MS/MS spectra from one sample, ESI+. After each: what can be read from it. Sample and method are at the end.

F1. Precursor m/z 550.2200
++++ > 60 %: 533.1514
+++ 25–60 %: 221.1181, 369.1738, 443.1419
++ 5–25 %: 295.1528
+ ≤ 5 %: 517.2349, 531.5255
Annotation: Reads as siloxane background ion. A better scan would help confirm this. Estimated probability 0.93. RT 58.3 min.

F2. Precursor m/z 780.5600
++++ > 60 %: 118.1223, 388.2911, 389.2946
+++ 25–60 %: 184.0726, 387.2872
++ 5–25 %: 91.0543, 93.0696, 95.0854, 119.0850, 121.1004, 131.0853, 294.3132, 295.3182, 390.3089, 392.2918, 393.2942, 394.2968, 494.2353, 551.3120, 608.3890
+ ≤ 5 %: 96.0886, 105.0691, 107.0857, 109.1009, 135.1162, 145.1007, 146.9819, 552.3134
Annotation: Low-mass fragments fit 131.0853 C10H11+, 121.1004 C9H13+, 119.0850 C9H11+, 118.1223 C6H16NO+, 95.0854 C7H11+, 93.0696 C7H9+, 91.0543 C7H7+. Formula: undetermined. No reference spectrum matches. RT 58.3 min.

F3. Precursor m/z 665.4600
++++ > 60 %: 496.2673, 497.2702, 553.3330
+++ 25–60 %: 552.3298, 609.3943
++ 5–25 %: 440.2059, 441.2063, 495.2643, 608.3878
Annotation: Ion formula probably C42H64O4P+. What was isolated is the M+2 isotope of that ion. RT 58.2 min.

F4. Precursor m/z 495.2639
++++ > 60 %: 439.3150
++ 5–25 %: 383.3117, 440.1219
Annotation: Composition C30H40O4P+; not identified further. A better scan would help confirm this. Some main peaks are unassigned, so the spectrum may be mixed. RT 58.3 min.

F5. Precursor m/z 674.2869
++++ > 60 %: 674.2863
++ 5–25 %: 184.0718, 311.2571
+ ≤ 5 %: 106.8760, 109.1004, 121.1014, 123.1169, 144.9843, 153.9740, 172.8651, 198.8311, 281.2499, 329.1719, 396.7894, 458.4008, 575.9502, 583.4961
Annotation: Low-mass fragments fit 123.1169 C9H15+, 121.1014 C9H13+, 109.1004 C8H13+. Formula: undetermined. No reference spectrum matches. RT 56.4 min.

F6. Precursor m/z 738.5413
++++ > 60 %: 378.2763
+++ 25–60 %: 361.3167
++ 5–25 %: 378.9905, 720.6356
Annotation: Ion formula probably C42H77NO7P+. Likely class: Glycerophospholipids. Estimated probability 0.81. RT 56.9 min.

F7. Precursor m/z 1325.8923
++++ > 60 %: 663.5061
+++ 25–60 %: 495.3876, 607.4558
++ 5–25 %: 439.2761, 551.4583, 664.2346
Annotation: Composition C84H127O8P2+; not identified further. This ion alone may not settle the call. Some main peaks are unassigned, so the spectrum may be mixed. RT 58.4 min.

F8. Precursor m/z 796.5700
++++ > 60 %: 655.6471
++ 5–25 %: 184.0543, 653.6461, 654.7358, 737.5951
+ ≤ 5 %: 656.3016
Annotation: Ion formula probably C45H81NO8P+. What was isolated is the M+2 isotope of that ion. RT 57.1 min.

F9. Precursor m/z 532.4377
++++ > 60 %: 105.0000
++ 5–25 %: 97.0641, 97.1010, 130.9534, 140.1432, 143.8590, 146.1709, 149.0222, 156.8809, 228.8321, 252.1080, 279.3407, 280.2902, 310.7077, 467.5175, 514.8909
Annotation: Low-mass fragments fit 140.1432 C9H18N+, 97.1010 C7H13+. Ranked ion formulas (unconfirmed): C30H62NO4S+ (score 0.38, explains 43%). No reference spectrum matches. RT 57.4 min.

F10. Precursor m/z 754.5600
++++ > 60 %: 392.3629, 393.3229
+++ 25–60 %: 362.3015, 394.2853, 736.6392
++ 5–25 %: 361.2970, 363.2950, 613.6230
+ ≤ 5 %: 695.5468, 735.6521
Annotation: Ranked ion formulas (unconfirmed): C46H76NO7+ (score 0.38, explains 68%). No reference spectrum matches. RT 58.2 min.

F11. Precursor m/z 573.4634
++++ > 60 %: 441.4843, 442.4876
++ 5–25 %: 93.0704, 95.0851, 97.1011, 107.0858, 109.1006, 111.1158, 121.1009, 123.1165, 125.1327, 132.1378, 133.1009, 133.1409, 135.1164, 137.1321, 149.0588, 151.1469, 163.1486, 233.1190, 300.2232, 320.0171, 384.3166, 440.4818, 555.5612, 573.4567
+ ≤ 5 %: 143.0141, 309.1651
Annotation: Low-mass fragments fit 151.1469 C11H19+, 137.1321 C10H17+, 135.1164 C10H15+, 133.1009 C10H13+, 132.1378 C7H18NO+, 125.1327 C9H17+, 123.1165 C9H15+, 121.1009 C9H13+, 111.1158 C8H15+, 109.1006 C8H13+, 107.0858 C8H11+, 97.1011 C7H13+, 95.0851 C7H11+, 93.0704 C7H9+. Formula: undetermined. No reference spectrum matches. RT 57.4 min.

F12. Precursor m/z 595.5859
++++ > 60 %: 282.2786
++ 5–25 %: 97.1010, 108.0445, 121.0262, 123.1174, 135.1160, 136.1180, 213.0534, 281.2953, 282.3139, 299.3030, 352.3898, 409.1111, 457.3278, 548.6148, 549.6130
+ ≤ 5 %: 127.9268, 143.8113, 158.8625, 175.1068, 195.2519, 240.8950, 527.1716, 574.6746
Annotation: Low-mass fragments fit 135.1160 C10H15+, 123.1174 C9H15+, 108.0445 C6H6NO+, 97.1010 C7H13+. Ranked ion formulas (unconfirmed): C36H75N4O2+ (score 0.11, explains 61%). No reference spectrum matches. RT 57.2 min.

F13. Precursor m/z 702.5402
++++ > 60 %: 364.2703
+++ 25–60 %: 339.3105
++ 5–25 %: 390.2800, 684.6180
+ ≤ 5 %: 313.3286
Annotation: Composition C39H77NO7P+; not identified further. A better scan would help confirm this. RT 57.6 min.

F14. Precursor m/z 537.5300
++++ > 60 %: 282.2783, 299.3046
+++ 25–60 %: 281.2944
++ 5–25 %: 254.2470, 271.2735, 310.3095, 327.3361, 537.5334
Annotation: Ion C34H69N2O2+, likely [M+H]+ of C34H68N2O2; structure open. Likely class: Fatty Acyls. Estimated probability 0.99. RT 57.2 min.
Peak assignments: 537.5334 precursor; 327.3361 C20H43N2O+; 310.3095 C20H40NO+; 299.3046 C18H39N2O+; 282.2783 C18H36NO+; 281.2944 C18H37N2+; 271.2735 C16H35N2O+; 254.2470 C16H32NO+
Candidates for C34H68N2O2 [M+H]+, with the chance of each: N-[2-(hexadecanoylamino)ethyl]hexadecanamide, CCCCCCCCCCCCCCCC(=O)NCCNC(=O)CCCCCCCCCCCCCCC, p=0.30; CCCCCCCCCCCCCCCCCC(=O)NCCNC(=O)CCCCCCCCCCCCC (in silico), p=0.04; other, p=0.66

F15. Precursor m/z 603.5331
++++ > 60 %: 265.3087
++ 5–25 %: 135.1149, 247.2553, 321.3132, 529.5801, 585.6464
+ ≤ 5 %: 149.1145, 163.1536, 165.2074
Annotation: Ion formula probably C39H71O4+. Some main peaks are unassigned, so the spectrum may be mixed. RT 56.4 min.

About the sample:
Sample origin: Homo sapiens
Acquired on: LTQ Orbitrap Velos
Sample: treatment: icMERS-CoV infection; material: primary lung fibroblasts; time: 0 h; method: lipidomics LC-MS/MS, HSST3 column, positive mode
Study: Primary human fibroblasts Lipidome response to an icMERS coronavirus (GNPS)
